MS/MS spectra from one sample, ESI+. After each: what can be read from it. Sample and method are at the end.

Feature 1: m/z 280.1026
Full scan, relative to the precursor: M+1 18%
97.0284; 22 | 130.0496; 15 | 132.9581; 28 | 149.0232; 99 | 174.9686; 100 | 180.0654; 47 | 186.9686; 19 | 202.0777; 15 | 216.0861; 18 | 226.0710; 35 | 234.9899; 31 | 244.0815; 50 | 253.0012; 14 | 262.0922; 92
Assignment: Neutral losses: H2O to 262.0922, 2 H2O to 244.0815, 3 H2O to 226.0710, CH2O2 + H2O to 216.0861. Low-mass fragments fit 130.0496 C5H8NO3+, 97.0284 C5H5O2+. Elutes at 2.0 min. Energy setting: 25.

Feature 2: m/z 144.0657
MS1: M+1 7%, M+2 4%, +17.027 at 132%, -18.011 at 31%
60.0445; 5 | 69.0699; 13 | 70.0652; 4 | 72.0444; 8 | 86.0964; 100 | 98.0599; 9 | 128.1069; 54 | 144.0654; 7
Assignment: Composition C6H10NO3+; not identified further. Some main peaks are unassigned, so the spectrum may be mixed. Elutes at 2.0 min. Energy setting: 25.

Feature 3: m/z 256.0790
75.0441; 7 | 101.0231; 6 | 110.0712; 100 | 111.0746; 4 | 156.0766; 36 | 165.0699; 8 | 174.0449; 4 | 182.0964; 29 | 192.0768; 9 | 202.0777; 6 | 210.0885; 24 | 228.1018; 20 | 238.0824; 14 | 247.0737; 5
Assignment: Low-mass fragments fit 110.0712 C5H8N3+, 101.0231 C4H5O3+, 75.0441 C3H7O2+. The spectrum may be mixed. Elutes at 2.0 min. Energy setting: 25.

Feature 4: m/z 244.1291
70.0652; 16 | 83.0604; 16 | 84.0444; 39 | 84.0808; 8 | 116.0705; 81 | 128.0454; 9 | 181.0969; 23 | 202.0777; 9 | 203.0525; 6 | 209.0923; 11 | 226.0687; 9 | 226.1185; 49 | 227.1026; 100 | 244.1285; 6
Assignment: Tentatively glutaminylproline, NC(=O)CCC(N)C(=O)N1CCCC1C(=O)O or a related isomer (C10H17N3O4, [M+H]+). Class: Carboxylic acids and derivatives. The spectrum may be mixed. Elutes at 2.0 min. Energy setting: 25.
Chance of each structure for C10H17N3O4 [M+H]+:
- glutaminylproline, NC(=O)CCC(N)C(=O)N1CCCC1C(=O)O: 0.60
- not listed: 0.40
Peaks:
- 70.0652 C4H8N+
- 83.0604 C4H7N2+
- 84.0444 C4H6NO+
- 84.0808 C5H10N+
- 116.0705 C5H10NO2+
- 128.0454 C4H6N3O2+
- 181.0969 C9H13N2O2+ (loss of CH5NO2)
- 209.0923 C10H13N2O3+ (loss of H2O + NH3)
- 226.1185 C10H16N3O3+ (loss of H2O)
- 227.1026 C10H15N2O4+ (loss of NH3)
- 244.1285 C10H18N3O4+ precursor

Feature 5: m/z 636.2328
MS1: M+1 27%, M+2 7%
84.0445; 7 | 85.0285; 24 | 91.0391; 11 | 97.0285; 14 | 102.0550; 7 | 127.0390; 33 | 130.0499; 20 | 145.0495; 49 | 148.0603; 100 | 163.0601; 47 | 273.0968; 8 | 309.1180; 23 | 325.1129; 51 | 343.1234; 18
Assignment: Formula candidates: C27H44NO12P2+ 0.58. If C27H44NO12P2+: assigned ions: 309.1180 C12H21O9+, 273.0968 C12H17O7+, 163.0601 C6H11O5+, 145.0495 C6H9O4+, 127.0390 C6H7O3+, 97.0285 C5H5O2+, 91.0391 C3H7O3+, 85.0285 C4H5O2+. Elutes at 2.0 min. Energy setting: 25.

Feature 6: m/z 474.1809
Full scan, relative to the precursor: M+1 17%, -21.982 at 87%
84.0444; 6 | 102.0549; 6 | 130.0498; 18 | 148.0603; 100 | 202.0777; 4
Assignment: Low-mass fragments fit 148.0603 C5H10NO4+, 130.0498 C5H8NO3+, 102.0549 C4H8NO2+, 84.0444 C4H6NO+. Elutes at 2.1 min. Energy setting: 25.

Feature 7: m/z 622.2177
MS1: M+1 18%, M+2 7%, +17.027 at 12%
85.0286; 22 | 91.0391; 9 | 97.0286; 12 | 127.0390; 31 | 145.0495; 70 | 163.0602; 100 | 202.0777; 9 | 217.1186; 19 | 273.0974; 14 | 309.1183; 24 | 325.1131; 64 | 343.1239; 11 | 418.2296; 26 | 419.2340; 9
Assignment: Low-mass fragments fit 163.0602 C6H11O5+, 145.0495 C6H9O4+, 127.0390 C6H7O3+, 97.0286 C5H5O2+, 91.0391 C3H7O3+, 85.0286 C4H5O2+. Elutes at 2.1 min. Energy setting: 25.

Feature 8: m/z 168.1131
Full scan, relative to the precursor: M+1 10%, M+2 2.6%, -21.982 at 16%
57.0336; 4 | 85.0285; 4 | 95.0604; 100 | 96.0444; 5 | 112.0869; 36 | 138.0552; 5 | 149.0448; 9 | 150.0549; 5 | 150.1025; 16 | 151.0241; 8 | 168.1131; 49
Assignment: Tentatively N-[2-(1H-imidazol-5-yl)ethyl]propanamide, CCC(=O)NCCc1cnc[nH]1 or a related isomer (C8H13N3O, [M+H]+). This structure is predicted, not taken from a compound database. Class: Azoles. Elutes at 2.1 min. Energy setting: 25.
Chance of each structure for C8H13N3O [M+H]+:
- N-[2-(1H-imidazol-5-yl)ethyl]propanamide, CCC(=O)NCCc1cnc[nH]1 (in silico): 0.67
- not listed: 0.33
Peaks:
- 57.0336 C3H5O+
- 95.0604 C5H7N2+ (loss of C3H7NO)
- 96.0444 C5H6NO+ (loss of C3H8N2)
- 112.0869 C5H10N3+ (loss of C3H4O)
- 150.1025 C8H12N3+ (loss of H2O)
- 168.1131 C8H14N3O+ precursor

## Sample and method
Source: Homo sapiens
Instrument: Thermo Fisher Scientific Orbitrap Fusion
This injection: clinical group: maternal vitamin D sufficient (25-D >45 ng/mL); material: infant stool; extract: methanol; chromatography: Reversed phase; Phenomenex Luna C18 (100 mm x 1 mm, 3-micron, 100 angstrom Pore); vitamin d status: High; sample source: Infant Stool MS Ionization
Project: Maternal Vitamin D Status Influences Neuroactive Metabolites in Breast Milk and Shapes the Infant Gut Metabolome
